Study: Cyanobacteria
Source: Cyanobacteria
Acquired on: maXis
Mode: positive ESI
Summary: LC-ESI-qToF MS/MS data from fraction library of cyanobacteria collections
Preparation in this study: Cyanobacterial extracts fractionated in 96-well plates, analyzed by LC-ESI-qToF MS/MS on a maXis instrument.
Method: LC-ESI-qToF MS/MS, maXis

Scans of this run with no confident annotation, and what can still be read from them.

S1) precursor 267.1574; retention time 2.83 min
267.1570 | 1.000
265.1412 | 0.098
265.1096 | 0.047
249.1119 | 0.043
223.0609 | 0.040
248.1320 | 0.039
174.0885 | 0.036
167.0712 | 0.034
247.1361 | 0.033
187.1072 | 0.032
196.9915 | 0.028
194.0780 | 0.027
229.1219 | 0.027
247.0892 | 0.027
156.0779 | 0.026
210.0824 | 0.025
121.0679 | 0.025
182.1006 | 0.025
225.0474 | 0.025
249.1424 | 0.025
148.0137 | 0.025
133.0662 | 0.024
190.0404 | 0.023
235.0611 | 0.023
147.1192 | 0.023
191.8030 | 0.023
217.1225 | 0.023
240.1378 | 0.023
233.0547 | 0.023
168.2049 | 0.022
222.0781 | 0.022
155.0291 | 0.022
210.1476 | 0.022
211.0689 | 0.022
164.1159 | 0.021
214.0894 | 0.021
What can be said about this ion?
Best ion formula, uncertain: C15H23O4+. A better scan would help confirm this.

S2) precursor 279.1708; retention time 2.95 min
233.1281 | 1.000 = C13H17N2O2+ (C2H6O lost)
279.1685 | 0.357 = C15H23N2O3+ precursor
190.1199 | 0.345
105.0700 | 0.264 = C8H9+
234.1301 | 0.144
191.1297 | 0.098
277.1455 | 0.098
261.1078 | 0.090
112.0401 | 0.085 = C5H6NO2+
123.0776 | 0.084 = C3H11N2O3+
161.0911 | 0.081 = C6H13N2O3+
158.0807 | 0.071 = C7H12NO3+
122.0979 | 0.070 = C8H12N+
165.1271 | 0.069 = C11H17O+
277.1036 | 0.064
189.1363 | 0.063
147.1120 | 0.062 = C6H15N2O2+
161.0668 | 0.060
219.0974 | 0.058
212.0585 | 0.057
162.0574 | 0.053
160.0295 | 0.052
185.0937 | 0.052 = C8H13N2O3+ (C7H10 lost)
219.1418 | 0.052
219.1669 | 0.051
168.0682 | 0.050
179.1133 | 0.050
177.9539 | 0.049
237.1160 | 0.049
239.1398 | 0.049 = C12H19N2O3+ (C3H4 lost)
95.0845 | 0.048 = C7H11+
141.0260 | 0.048
226.0717 | 0.048
203.1476 | 0.047
248.1227 | 0.047
218.0590 | 0.046
Identity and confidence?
[M+H]+ of C15H22N2O3; best candidate, uncertain: santacruzamate A, CCOC(=O)NCCCC(=O)NCCc1ccccc1.
Candidates for C15H22N2O3 [M+H]+, with the chance of each: santacruzamate A, CCOC(=O)NCCCC(=O)NCCc1ccccc1, p=60%; not listed, p=40%

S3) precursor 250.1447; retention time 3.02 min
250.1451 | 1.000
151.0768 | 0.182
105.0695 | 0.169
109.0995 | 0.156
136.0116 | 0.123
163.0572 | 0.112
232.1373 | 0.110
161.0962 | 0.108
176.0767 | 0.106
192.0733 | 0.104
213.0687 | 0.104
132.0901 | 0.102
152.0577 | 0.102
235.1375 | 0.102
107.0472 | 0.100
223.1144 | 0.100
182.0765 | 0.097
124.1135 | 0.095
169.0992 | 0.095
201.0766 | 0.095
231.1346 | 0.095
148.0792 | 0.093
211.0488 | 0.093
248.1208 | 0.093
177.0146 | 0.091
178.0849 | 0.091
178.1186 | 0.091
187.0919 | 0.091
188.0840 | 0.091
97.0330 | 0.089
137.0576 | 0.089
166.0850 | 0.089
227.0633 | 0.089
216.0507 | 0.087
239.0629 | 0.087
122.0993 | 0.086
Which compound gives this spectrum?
Best ion formula, uncertain: C14H20NO3+.

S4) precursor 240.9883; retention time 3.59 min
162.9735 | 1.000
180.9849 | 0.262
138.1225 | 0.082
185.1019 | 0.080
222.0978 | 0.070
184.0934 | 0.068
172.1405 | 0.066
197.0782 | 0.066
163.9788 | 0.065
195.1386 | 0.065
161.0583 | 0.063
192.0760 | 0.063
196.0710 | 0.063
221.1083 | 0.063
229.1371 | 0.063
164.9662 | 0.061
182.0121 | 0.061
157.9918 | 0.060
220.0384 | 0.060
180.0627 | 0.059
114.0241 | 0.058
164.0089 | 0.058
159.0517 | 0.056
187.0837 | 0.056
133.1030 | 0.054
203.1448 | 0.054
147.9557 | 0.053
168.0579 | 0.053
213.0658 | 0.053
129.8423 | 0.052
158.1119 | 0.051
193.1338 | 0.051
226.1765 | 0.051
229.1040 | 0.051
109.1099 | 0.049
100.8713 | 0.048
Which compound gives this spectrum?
Likely inorganic or metal-containing ion. A better scan would help confirm this.

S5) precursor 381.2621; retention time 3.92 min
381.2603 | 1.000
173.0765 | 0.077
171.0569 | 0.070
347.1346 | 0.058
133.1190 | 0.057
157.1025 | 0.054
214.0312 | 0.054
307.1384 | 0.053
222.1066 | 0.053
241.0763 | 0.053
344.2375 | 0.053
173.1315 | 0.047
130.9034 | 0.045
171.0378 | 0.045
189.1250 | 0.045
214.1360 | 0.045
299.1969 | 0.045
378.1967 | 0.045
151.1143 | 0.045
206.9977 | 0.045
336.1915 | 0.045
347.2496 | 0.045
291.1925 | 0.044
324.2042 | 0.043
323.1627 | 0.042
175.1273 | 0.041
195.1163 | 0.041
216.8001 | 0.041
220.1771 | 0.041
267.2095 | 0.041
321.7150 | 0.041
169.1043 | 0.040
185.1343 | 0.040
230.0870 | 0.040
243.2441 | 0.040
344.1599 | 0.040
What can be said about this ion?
Best ion formula, uncertain: C20H38NaO5+. This ion alone may not settle the call.

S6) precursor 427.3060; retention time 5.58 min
315.1801 | 1.000 = C16H27O6+
209.1210 | 0.207
133.0866 | 0.191
121.0671 | 0.173
316.1847 | 0.143
288.9202 | 0.127
427.3060 | 0.118 = C24H43O6+ precursor
183.1225 | 0.100
314.9191 | 0.097
245.1566 | 0.094
141.1394 | 0.092
227.1333 | 0.092
159.9086 | 0.090
97.1309 | 0.089
171.0950 | 0.087
132.9927 | 0.086
177.1069 | 0.086
153.0482 | 0.084
225.0763 | 0.084 = C11H13O5+
228.1349 | 0.084
134.0989 | 0.081
425.2512 | 0.079
317.1728 | 0.077
346.1748 | 0.077
119.0813 | 0.074
204.2609 | 0.072
233.1853 | 0.072
253.1451 | 0.072 = C14H21O4+
389.1852 | 0.072
394.0568 | 0.072
157.0027 | 0.071
165.0900 | 0.071 = C10H13O2+
116.0603 | 0.069
163.0723 | 0.069
394.8829 | 0.069
221.1377 | 0.067
Identity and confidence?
[M+H]+ of C24H42O6; best candidate, uncertain: CC(C)(C)CC(C)(C)c1ccc(OCCOCCOCCOCCOCCO)cc1. A better scan would help confirm this.
Candidates for C24H42O6 [M+H]+, with the chance of each: CC(C)(C)CC(C)(C)c1ccc(OCCOCCOCCOCCOCCO)cc1, p=62%; not listed, p=38%

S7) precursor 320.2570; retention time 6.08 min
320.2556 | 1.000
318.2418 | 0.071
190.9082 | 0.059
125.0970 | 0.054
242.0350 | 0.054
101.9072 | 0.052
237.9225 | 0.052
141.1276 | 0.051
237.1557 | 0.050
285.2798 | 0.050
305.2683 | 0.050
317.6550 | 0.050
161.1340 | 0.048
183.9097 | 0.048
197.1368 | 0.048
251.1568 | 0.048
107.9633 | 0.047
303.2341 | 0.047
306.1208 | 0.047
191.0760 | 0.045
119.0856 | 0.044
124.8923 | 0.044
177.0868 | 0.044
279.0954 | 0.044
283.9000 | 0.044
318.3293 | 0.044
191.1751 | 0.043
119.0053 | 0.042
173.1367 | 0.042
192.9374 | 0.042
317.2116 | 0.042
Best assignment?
Best ion formula, uncertain: C20H34NO2+.

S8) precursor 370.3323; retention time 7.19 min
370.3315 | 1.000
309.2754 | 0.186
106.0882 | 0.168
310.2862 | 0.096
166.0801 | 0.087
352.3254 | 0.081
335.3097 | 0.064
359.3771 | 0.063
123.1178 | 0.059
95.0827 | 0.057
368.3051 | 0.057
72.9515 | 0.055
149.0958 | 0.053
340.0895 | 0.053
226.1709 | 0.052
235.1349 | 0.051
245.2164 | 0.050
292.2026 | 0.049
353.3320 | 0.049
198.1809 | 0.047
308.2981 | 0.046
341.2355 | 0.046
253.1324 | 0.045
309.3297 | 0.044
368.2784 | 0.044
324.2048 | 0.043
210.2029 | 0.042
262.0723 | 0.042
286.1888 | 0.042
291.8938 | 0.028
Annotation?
Best ion formula, uncertain: C22H44NO3+.

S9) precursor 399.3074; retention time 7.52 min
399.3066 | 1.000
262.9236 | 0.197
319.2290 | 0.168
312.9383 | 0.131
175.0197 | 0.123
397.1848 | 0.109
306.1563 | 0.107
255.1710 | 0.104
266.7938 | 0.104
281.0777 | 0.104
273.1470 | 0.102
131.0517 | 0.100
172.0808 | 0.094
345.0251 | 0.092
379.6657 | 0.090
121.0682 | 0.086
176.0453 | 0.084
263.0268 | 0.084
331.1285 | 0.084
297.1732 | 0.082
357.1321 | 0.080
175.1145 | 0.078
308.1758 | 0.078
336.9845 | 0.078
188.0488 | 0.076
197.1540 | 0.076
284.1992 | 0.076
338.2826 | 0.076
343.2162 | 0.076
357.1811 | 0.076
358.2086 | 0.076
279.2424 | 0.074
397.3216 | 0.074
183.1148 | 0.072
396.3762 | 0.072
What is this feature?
Best ion formula, uncertain: C21H44NaO5+. This ion alone may not settle the call. Much of the strong signal is not assigned to this ion.

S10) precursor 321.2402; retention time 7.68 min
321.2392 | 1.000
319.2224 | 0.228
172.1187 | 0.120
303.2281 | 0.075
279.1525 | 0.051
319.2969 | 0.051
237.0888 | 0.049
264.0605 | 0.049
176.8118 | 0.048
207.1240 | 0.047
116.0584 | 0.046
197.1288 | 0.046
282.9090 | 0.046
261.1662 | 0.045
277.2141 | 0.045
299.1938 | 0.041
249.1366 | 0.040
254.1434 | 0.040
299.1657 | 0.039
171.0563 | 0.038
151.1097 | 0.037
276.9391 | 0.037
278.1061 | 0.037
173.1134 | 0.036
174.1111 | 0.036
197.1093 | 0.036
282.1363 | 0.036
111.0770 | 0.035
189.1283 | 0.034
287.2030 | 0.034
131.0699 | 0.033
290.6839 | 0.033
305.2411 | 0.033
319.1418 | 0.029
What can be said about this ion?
Best ion formula, uncertain: C20H33O3+. A better scan would help confirm this.

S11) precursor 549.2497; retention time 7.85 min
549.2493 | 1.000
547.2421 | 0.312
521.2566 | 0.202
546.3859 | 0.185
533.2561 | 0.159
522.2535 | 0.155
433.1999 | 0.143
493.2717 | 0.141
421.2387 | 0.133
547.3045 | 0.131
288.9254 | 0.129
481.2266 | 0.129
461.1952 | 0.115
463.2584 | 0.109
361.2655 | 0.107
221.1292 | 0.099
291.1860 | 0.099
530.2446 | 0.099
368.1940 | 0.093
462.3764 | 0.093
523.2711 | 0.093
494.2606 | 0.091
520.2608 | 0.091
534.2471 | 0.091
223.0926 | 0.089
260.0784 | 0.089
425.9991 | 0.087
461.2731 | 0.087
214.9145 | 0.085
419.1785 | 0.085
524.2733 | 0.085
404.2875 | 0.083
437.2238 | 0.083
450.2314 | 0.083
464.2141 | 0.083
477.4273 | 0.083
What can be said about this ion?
Best ion formula, uncertain: C33H33N4O4+. This ion alone may not settle the call.

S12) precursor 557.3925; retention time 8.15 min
557.3917 | 1.000 = C31H54N2NaO5+ precursor
525.3653 | 0.228 = C30H50N2NaO4+ (CH4O lost)
527.3786 | 0.163 = C30H52N2NaO4+ (CH2O lost)
495.3549 | 0.114
528.3914 | 0.088
220.0930 | 0.085 = C10H15NNaO3+
261.1218 | 0.073
555.3512 | 0.068
526.3572 | 0.049
315.1776 | 0.046
343.0832 | 0.042
527.4531 | 0.042
497.3596 | 0.039 = C30H50NaO4+ (CH4N2O lost)
384.2899 | 0.037
477.3491 | 0.037
207.2385 | 0.037
354.1969 | 0.037
125.0616 | 0.034
418.8821 | 0.034
542.3329 | 0.034
527.8873 | 0.032
191.0213 | 0.031
217.1023 | 0.031
260.1129 | 0.031
277.1100 | 0.031
342.2727 | 0.031 = C21H37NNaO+
493.3450 | 0.031
517.4504 | 0.031
152.0681 | 0.031 = C6H11NNaO2+
249.1138 | 0.031 = C14H17O4+
356.9025 | 0.031
476.3800 | 0.031
414.2978 | 0.030
461.3202 | 0.030 = C26H46NaO5+ (C5H8N2 lost)
273.1402 | 0.029
277.1841 | 0.029
Best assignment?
Ion C31H54N2NaO5+, likely [M+Na]+ of C31H54N2O5; structure open. A better scan would help confirm this.
Candidates for C31H54N2O5 [M+Na]+, with the chance of each: CCCCCCCCCC(C)=CC(CC=CCCC(=O)N(C)C(COC)C(=O)N1CCCC1C(C)=O)OC, p=22%; not listed, p=78%

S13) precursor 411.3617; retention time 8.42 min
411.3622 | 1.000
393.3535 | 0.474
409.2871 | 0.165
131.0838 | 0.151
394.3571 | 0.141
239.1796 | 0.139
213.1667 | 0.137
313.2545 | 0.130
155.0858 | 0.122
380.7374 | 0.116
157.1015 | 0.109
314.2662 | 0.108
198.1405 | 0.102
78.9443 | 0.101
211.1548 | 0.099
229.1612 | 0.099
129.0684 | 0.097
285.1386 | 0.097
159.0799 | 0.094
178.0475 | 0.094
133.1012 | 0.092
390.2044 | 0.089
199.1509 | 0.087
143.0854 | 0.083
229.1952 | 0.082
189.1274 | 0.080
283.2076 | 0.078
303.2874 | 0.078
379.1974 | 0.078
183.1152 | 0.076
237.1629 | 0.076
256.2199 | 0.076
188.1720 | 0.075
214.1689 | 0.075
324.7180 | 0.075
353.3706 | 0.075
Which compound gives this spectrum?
Best ion formula, uncertain: C29H47O+. A better scan would help confirm this.

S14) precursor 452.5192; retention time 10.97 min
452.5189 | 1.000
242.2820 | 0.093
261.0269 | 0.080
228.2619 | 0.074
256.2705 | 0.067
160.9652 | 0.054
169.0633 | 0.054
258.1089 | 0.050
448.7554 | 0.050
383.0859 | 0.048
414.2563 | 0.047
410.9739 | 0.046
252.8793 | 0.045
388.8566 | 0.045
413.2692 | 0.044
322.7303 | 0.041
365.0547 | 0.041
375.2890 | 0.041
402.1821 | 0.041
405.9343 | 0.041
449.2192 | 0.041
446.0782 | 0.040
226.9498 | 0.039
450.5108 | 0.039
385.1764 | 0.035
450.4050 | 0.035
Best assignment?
Best ion formula, uncertain: C31H66N+.

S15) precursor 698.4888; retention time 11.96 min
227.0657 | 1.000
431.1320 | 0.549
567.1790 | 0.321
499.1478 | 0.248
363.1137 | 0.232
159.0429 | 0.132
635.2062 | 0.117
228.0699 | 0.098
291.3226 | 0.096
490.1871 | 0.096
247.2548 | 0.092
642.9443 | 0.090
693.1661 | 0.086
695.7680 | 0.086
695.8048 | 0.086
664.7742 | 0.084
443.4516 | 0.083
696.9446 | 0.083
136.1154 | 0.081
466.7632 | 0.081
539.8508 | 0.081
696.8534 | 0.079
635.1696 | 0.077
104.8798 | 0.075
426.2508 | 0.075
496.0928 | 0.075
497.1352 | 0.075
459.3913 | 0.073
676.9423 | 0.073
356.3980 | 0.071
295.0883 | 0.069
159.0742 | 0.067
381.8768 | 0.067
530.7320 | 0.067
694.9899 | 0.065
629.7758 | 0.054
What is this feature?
Best ion formula, uncertain: C42H69NO5P+. This ion alone may not settle the call. Much of the strong signal is not assigned to this ion.
